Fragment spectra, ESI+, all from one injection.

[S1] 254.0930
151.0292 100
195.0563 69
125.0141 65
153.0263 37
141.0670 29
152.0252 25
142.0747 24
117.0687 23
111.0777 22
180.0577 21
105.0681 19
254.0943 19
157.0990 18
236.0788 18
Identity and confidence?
Ion formula probably C13H17ClNO2+. RT = 4.6 min Energy setting: 18.

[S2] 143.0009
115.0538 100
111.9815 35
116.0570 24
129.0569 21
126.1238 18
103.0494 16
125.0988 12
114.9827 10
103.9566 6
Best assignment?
No annotation. RT = 4.4 min Energy setting: 9.

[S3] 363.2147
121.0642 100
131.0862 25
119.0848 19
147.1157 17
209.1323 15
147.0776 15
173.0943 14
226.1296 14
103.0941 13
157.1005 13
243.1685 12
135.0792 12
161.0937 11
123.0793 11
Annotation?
Tentatively Hydrocortisone, CC12CCC(=O)C=C1CCC1C2C(O)CC2(C)C1CCC2(O)C(=O)CO or a related isomer (C21H30O5, [M+H]+). Likely class: Steroids and steroid derivatives. (p = 0.56). RT = 4.4 min Energy setting: 27.
Possible structures for C21H30O5 [M+H]+ (probability): 18-hydroxycorticosterone, CC12CCC(=O)C=C1CCC1C2C(O)CC2(CO)C(C(=O)CO)CCC12: 0.25 | CC12CCC(=O)C=C1CCC1C2C(O)CC2(O)C1CCC2(C)C(=O)CO: 0.14 | Hydrocortisone, CC12CCC(=O)C=C1CCC1C2C(O)CC2(C)C1CCC2(O)C(=O)CO: 0.10 | 17,19,21-Trihydroxypregn-4-ene-3,20-dione, CC12CCC3C(CCC4=CC(=O)CCC43CO)C1CCC2(O)C(=O)CO: 0.06 | CC12CCC(O)=CC1=CCC1C2C(O)CC2(C)C1CCC2(O)C(=O)CO: 0.04 | not listed: 0.41
Peaks: 173.0943: C12H13O+ (C9H18O4 lost) | 157.1005: C12H13+ | 147.1157: C11H15+ | 135.0792: C9H11O+ | 123.0793: C8H11O+ | 121.0642: C8H9O+ | 119.0848: C9H11+

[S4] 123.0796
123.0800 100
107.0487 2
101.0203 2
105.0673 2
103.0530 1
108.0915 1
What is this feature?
Ion C8H11O+, likely [M+H]+ of C8H10O; structure open. RT = 4.4 min Energy setting: 7.

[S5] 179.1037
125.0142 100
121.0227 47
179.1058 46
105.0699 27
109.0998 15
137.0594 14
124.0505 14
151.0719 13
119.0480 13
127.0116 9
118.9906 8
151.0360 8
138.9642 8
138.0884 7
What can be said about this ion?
Mass differences fit C2H4 to 151.0719. By mass alone: 119.0480 C8H7O+. RT = 4.6 min Energy setting: 12.

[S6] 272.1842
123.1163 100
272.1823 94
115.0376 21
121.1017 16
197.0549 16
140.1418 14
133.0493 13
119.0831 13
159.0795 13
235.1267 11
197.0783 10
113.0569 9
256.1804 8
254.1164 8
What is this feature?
Mass differences fit C5H8O4 to 140.1418. By mass alone: 123.1163 C9H15+. RT = 4.5 min Energy setting: 19.

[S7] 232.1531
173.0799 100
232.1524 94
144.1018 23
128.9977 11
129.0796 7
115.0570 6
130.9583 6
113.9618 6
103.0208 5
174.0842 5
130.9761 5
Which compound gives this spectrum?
Ion formula probably C11H22NO4+. (p = 0.88). RT = 4.5 min Energy setting: 16.
Peaks: 232.1524: precursor | 173.0799: C8H13O4+ (C3H9N lost) | 144.1018: C7H14NO2+ (C4H8O2 lost)

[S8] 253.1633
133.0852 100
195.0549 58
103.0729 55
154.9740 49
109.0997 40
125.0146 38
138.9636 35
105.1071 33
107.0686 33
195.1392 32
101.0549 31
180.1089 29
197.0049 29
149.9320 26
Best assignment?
Ion formula probably C11H25O6+. Much of the strong signal is not assigned to this ion. RT = 4.7 min Energy setting: 18.

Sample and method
Organism: Homo sapiens
Mass spectrometer: Agilent 6550 QTOF
Sample metadata: material: follicular fluid; method: RPLC positive mode; fertility status: Control; sample source: Follicular fluid
Study: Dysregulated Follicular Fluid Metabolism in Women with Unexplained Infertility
